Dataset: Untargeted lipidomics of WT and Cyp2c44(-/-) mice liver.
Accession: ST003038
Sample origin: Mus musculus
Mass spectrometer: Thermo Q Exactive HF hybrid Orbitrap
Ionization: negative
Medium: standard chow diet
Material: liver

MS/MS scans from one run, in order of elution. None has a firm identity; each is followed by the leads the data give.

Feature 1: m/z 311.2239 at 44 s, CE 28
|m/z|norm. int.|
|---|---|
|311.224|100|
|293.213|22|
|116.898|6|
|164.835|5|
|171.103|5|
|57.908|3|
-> Tentatively the lipid FA 18:2;O2 (C18H32O4, [M-H]-). Estimated probability 0.51.
Peak formulas, by exact mass: 171.103 C9H15O3-; 293.213 C18H29O3- (loss of H2O); 311.224 C18H31O4- (precursor)

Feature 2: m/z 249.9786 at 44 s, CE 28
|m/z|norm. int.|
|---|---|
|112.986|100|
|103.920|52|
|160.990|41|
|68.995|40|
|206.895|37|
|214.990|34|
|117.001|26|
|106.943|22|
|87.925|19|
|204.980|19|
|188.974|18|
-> Likely inorganic or metal-containing ion. Estimated probability 0.80.

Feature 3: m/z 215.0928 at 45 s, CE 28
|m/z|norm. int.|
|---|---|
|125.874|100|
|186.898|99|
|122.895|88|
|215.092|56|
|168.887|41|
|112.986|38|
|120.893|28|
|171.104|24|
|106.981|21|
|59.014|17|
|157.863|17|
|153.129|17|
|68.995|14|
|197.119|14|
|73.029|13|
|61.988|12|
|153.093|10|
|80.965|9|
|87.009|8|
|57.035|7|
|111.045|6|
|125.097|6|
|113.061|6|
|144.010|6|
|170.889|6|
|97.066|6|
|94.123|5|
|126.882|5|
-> Tentative composition C10H15O5-. The call may need more than this one scan. The spectrum may be mixed.

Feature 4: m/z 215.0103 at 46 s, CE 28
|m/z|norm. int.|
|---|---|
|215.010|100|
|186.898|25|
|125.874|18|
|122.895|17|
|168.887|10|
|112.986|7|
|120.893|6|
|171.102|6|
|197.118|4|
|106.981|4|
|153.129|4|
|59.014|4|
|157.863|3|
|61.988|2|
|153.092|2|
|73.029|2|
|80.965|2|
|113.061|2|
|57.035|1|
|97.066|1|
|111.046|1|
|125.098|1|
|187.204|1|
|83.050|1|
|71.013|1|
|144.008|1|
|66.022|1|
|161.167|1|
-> Fragments with one fitting formula: 111.046 C6H7O2-, 59.014 C2H3O2-, 57.035 C3H5O-. The spectrum may be mixed.

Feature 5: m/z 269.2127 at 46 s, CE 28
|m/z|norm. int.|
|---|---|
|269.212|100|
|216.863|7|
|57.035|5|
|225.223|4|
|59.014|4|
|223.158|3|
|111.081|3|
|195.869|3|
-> Tentative composition C16H29O3-. Estimated probability 0.71.
Peak formulas, by exact mass: 57.035 C3H5O-; 59.014 C2H3O2-; 111.081 C7H11O-; 225.223 C15H29O- (loss of CO2); 269.212 C16H29O3- (precursor)

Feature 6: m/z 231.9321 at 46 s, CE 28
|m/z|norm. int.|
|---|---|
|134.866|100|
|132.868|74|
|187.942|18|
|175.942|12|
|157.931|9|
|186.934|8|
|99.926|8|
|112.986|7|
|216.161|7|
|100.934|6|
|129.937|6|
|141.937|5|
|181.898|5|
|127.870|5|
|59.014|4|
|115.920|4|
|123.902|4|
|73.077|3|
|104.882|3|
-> Likely inorganic or metal-containing ion. Estimated probability 0.80.

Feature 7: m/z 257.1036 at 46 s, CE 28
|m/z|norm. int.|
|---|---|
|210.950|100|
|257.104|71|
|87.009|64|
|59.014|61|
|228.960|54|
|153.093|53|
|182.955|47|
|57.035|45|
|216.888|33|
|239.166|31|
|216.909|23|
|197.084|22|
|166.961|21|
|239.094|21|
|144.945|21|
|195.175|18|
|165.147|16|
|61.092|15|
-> Tentative composition C12H17O6-. The spectrum may be mixed.

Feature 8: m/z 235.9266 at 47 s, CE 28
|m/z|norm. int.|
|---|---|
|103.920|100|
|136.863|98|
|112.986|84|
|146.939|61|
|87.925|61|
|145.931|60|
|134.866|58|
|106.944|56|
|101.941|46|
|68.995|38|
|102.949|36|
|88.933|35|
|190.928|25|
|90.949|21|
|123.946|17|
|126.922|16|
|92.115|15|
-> Likely inorganic or metal-containing ion. Estimated probability 0.80.

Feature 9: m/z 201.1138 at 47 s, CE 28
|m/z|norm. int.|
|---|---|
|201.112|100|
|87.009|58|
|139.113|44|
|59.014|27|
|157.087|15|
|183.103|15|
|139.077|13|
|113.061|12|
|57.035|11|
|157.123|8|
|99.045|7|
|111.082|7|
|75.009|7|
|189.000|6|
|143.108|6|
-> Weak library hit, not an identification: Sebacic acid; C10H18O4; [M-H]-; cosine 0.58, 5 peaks. Candidate ion formulas, none certain: C10H17O4- (90% of fragment height). Under C10H17O4-: peaks explained: 183.103 C10H15O3-, 157.123 C9H17O2-, 157.087 C8H13O3-, 143.108 C8H15O2-, 139.113 C9H15O-, 139.077 C8H11O2-, 113.061 C6H9O2-, 111.082 C7H11O-, 99.045 C5H7O2-, 87.009 C3H3O3-, 75.009 C2H3O3-, 59.014 C2H3O2-, 57.035 C3H5O-. The spectrum may be mixed.

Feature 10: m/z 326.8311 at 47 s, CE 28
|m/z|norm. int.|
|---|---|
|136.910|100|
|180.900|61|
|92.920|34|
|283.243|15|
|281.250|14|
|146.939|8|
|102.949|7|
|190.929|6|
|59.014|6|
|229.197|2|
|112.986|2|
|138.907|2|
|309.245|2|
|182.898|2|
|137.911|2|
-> Likely inorganic or metal-containing ion. Estimated probability 0.80. The spectrum may be mixed.

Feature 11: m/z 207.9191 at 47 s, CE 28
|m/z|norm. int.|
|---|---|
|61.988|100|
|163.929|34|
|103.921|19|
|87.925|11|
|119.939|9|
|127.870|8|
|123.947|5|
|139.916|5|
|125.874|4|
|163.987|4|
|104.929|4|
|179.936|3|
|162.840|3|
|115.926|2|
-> Likely inorganic or metal-containing ion. Estimated probability 0.80.

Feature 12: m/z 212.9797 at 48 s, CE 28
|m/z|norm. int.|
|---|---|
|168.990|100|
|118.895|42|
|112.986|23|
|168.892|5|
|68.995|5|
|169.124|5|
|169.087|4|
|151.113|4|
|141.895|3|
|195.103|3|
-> Likely PFBA, O=C(O)C(F)(F)C(F)(F)C(F)(F)F (C4HF7O2, [M-H]-). Estimated probability 0.81. The spectrum may be mixed.
Peak formulas, by exact mass: 112.986 C2F3O2- (loss of C2F4); 168.990 C3F7- (loss of CO2)
Structure candidates for C4HF7O2 [M-H]-, most likely first: PFBA, O=C(O)C(F)(F)C(F)(F)C(F)(F)F 81%; 2,3,3,3-tetrafluoro-2-(trifluoromethyl)propanoic acid, O=C(O)C(F)(C(F)(F)F)C(F)(F)F 8%; something else 11%

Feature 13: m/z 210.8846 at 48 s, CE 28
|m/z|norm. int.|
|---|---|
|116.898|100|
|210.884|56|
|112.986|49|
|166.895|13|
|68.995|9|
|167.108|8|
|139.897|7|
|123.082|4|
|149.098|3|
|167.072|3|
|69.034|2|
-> Likely inorganic or metal-containing ion. Estimated probability 0.80.

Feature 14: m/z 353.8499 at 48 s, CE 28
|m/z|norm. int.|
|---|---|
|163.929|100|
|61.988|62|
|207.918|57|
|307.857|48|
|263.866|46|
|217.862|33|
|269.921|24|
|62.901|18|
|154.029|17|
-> Likely inorganic or metal-containing ion. Estimated probability 0.80.

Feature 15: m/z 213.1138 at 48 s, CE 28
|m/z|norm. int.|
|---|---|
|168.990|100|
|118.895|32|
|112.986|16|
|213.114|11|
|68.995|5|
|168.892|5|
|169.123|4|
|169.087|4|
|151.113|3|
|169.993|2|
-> Tentative composition C11H17O4-. Another ion of the same compound would help confirm this. Much of the strong signal is not assigned to this ion. The spectrum may be mixed.

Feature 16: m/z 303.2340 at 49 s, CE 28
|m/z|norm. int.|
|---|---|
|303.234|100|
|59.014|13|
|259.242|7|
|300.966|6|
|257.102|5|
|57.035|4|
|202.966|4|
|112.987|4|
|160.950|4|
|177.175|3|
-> Tentative composition C20H31O2-. This scan alone may not settle the call.

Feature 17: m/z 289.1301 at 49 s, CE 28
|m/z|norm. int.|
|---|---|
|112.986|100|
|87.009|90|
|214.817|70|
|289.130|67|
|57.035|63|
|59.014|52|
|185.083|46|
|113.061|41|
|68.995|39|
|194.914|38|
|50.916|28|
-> Tentative composition C13H21O7-. This scan alone may not settle the call. Estimated probability 0.76.
Peak formulas, by exact mass: 57.035 C3H5O-; 59.014 C2H3O2-; 87.009 C3H3O3-; 113.061 C6H9O2-; 185.083 C9H13O4-; 289.130 C13H21O7- (precursor)

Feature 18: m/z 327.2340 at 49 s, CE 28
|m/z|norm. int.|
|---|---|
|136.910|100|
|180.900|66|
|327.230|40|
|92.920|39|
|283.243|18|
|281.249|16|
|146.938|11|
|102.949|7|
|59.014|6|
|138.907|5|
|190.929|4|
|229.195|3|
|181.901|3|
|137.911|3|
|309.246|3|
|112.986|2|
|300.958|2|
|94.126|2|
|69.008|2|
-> Tentative composition C22H31O2-. Much of the strong signal is not assigned to this ion. The spectrum may be mixed.

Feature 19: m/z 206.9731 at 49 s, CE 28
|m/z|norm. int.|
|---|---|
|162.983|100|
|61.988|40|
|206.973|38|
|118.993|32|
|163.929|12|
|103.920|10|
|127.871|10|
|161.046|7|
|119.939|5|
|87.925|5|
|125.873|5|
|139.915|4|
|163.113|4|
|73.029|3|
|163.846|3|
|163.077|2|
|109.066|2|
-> Likely inorganic or metal-containing ion. Estimated probability 0.80.
